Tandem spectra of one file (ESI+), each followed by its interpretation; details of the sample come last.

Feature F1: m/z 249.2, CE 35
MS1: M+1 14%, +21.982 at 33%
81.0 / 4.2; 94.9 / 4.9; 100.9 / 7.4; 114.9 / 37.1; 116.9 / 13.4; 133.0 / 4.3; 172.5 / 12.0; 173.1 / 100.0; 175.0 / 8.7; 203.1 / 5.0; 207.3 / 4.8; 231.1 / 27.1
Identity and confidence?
Ion formula probably C13H29O4+. This spectrum alone may not be enough to confirm it. It comes off at 5553 s.

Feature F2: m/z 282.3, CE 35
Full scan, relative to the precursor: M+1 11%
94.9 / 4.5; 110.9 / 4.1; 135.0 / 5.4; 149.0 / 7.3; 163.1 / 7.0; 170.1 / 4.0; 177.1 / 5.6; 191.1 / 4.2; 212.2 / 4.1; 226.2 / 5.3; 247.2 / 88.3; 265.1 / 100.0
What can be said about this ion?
Ion formula probably C18H36NO+. This spectrum alone may not be enough to confirm it. It comes off at 5501 s.

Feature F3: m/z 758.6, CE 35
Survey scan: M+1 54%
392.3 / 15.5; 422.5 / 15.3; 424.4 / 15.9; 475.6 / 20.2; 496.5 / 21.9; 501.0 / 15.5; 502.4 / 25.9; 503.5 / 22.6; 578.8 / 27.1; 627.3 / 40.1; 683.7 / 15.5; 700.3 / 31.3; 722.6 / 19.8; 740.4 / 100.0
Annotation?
Ion formula probably C42H81NO8P+. This spectrum alone may not be enough to confirm it. It comes off at 5518 s.

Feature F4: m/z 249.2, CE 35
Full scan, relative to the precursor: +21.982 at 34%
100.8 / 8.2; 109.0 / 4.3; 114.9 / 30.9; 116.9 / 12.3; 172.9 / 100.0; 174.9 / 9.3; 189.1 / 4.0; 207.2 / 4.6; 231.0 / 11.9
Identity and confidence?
Ion formula probably C13H29O4+. This spectrum alone may not be enough to confirm it. It comes off at 5522 s.

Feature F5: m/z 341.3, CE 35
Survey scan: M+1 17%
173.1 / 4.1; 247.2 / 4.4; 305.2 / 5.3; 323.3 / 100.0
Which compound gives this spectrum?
Ion formula probably C23H33O2+. This spectrum alone may not be enough to confirm it. It comes off at 5474 s.

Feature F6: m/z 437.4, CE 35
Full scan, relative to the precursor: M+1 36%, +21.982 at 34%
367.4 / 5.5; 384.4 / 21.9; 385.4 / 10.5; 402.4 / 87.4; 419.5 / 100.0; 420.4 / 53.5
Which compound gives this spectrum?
Ion formula probably C26H49N2O3+. This spectrum alone may not be enough to confirm it. It comes off at 5452 s.

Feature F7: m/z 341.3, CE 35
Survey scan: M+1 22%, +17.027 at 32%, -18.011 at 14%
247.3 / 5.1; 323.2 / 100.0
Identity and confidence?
Ion formula probably C23H33O2+. This spectrum alone may not be enough to confirm it. It comes off at 5496 s.

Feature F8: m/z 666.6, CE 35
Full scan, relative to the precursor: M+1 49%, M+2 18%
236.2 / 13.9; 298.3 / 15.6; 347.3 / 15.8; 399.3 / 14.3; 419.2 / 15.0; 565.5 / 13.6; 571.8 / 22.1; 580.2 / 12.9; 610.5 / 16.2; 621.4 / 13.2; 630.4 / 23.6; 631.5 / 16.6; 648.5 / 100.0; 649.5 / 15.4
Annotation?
Ion formula probably C41H80NO5+. This spectrum alone may not be enough to confirm it. It comes off at 5544 s.

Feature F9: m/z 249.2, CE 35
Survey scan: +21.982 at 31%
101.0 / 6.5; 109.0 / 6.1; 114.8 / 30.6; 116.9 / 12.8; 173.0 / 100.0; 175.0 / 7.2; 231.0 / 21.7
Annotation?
Ion formula probably C13H29O4+. This spectrum alone may not be enough to confirm it. It comes off at 5478 s.

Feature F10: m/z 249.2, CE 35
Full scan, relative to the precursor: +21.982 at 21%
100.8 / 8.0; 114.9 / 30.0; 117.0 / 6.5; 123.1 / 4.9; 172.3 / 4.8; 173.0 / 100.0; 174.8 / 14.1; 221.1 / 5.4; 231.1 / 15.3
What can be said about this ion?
Ion formula probably C13H29O4+. This spectrum alone may not be enough to confirm it. It comes off at 5480 s.

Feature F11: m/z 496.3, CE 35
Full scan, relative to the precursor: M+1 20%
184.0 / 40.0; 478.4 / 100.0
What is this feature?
Ion formula probably C24H51NO7P+. This spectrum alone may not be enough to confirm it. It comes off at 5456 s.

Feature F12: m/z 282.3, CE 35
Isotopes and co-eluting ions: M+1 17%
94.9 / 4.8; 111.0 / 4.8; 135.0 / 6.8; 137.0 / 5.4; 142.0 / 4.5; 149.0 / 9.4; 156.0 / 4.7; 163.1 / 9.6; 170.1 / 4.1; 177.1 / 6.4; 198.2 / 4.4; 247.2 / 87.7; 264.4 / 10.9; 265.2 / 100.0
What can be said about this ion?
Ion formula probably C18H36NO+. This spectrum alone may not be enough to confirm it. It comes off at 5471 s.

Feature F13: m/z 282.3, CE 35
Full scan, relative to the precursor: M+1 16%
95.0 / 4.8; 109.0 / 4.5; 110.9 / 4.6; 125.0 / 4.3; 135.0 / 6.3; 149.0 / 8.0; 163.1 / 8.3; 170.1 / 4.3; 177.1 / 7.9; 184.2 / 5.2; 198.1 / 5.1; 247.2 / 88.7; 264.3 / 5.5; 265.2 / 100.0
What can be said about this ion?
Ion formula probably C18H36NO+. This spectrum alone may not be enough to confirm it. It comes off at 5499 s.

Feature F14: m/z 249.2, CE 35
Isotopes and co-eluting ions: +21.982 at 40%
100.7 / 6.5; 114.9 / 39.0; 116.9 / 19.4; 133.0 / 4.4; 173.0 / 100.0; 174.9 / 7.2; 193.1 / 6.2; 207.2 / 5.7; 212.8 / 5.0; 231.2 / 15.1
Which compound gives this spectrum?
Ion formula probably C13H29O4+. This spectrum alone may not be enough to confirm it. It comes off at 5558 s.

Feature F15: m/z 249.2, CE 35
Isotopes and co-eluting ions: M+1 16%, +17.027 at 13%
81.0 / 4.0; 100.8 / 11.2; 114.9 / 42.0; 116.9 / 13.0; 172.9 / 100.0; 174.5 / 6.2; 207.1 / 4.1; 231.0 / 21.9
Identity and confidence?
Ion formula probably C13H29O4+. This spectrum alone may not be enough to confirm it. It comes off at 5513 s.

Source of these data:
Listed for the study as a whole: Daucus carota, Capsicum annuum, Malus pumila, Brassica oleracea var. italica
Acquired on: LTQ-FT (Thermo Fisher Scientific)
Run details: isolate: KDRI2022_SE62_KP007; organism: Vitis sp.; tissue: flesh of fruit
Data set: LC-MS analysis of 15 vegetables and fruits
